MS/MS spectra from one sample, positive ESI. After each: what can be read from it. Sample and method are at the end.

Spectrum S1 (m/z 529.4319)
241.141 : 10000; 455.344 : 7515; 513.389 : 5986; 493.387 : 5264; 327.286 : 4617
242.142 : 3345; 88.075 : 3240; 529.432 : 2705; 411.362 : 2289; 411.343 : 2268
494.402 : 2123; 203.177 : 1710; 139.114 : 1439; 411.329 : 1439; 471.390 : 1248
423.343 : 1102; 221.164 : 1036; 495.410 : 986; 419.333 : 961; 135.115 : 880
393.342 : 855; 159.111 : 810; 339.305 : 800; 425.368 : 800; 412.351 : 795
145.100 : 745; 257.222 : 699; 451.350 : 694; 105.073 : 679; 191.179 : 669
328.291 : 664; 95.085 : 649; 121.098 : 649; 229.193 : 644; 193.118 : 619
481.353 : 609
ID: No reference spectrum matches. Formula: undetermined. By mass alone: 145.100 C11H13+, 95.085 C7H11+, 88.075 C4H10NO+. Retention time: 881 s.

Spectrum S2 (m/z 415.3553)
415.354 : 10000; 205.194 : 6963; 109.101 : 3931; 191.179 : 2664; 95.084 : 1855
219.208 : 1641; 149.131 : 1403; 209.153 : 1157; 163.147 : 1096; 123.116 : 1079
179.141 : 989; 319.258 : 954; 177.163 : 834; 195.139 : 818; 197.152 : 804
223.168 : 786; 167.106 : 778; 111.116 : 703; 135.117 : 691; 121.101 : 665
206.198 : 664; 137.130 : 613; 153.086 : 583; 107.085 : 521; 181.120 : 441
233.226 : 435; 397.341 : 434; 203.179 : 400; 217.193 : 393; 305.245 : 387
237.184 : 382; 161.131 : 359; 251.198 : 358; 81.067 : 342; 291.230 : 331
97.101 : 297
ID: C28H47O2+; most likely C28H46O2 as [M+H]+. No structure assigned. Confidence 0.78. Retention time: 884 s.

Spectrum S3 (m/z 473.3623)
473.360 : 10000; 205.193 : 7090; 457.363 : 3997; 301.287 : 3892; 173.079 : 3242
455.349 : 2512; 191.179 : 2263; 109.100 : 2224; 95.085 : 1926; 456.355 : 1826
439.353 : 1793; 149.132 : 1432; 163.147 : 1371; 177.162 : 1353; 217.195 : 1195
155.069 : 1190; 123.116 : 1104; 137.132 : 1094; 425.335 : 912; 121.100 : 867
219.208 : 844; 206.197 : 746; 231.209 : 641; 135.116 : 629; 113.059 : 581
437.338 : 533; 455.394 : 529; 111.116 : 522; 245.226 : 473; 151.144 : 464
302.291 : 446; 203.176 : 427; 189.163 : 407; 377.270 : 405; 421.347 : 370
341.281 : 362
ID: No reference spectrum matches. Tentative formulas, best first: C30H49O4+ 0.79. By mass alone: 163.147 C12H19+, 109.100 C8H13+, 95.085 C7H11+. Retention time: 883 s.

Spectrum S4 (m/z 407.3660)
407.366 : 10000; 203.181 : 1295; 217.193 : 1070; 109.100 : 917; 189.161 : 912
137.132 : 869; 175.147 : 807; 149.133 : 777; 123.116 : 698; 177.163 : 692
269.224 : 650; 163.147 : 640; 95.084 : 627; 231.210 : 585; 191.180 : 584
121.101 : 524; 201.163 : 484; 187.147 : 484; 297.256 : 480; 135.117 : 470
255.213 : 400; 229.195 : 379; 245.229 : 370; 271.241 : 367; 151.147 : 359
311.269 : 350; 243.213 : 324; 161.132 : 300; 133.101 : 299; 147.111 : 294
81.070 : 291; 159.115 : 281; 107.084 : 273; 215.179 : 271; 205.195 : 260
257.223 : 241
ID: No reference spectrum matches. Formula: undetermined. By mass alone: 163.147 C12H19+, 137.132 C10H17+, 123.116 C9H15+. Retention time: 887 s.

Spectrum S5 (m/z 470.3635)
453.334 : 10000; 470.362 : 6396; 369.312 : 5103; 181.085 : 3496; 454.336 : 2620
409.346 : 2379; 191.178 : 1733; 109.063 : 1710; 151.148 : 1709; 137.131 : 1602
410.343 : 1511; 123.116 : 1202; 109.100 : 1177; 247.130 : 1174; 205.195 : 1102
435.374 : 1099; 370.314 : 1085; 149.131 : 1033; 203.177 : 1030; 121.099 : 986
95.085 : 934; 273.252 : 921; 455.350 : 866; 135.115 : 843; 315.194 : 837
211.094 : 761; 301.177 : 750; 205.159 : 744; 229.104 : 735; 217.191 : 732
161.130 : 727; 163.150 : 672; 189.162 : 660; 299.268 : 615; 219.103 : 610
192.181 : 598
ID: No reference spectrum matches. Formula: undetermined. Neutral losses: C2H4O2 to 410.343. By mass alone: 137.131 C10H17+, 123.116 C9H15+, 109.100 C8H13+. Retention time: 885 s.

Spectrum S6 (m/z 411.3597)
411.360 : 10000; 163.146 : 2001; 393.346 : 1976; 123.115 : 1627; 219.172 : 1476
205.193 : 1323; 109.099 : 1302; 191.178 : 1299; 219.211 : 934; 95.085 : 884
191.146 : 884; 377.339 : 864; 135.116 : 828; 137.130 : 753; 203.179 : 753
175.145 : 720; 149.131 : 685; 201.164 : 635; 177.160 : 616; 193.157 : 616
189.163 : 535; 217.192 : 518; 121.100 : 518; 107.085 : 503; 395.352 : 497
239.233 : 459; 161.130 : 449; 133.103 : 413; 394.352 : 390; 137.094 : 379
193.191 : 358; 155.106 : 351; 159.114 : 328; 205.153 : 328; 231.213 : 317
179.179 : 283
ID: Ion formula C29H47O+; adduct and structure open. Retention time: 884 s.

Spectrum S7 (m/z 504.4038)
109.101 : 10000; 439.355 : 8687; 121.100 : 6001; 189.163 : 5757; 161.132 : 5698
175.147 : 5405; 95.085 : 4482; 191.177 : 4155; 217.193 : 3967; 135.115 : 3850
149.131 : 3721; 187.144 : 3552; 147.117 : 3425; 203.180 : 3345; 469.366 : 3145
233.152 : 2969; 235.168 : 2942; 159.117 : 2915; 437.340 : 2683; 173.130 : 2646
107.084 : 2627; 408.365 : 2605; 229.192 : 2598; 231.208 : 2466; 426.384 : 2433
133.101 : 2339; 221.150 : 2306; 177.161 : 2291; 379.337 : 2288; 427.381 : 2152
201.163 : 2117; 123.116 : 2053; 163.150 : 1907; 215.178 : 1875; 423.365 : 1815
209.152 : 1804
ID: C31H54NO4+; most likely C31H50O4 as [M+NH4]+. No structure assigned. Confidence 0.87. Retention time: 880 s.

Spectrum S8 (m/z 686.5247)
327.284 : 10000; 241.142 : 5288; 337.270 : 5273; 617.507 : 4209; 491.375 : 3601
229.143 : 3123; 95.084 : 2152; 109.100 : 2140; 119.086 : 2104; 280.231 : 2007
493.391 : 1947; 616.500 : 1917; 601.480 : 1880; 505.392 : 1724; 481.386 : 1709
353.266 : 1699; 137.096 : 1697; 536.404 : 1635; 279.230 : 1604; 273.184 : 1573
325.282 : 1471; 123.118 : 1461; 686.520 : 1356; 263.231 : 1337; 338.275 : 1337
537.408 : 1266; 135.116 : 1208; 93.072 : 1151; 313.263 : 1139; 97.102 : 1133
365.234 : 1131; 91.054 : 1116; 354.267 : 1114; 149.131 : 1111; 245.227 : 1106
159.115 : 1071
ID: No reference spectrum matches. Formula: undetermined. By mass alone: 137.096 C9H13O+, 135.116 C10H15+, 91.054 C7H7+. Retention time: 881 s.

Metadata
Species: Euphorbia abdelkuri
MS platform: maXis
Extract: ethyl acetate then acetonitrile
Setting: botanical garden greenhouse
Material: whole plant, pooled specimens
Method: LC-MS/MS reverse phase C18, ESI positive, qTOF maXis II
Project: Metabolomic profiles of 43 Euphorbia species
Tags: Euphorbia, LC-MS
Accession: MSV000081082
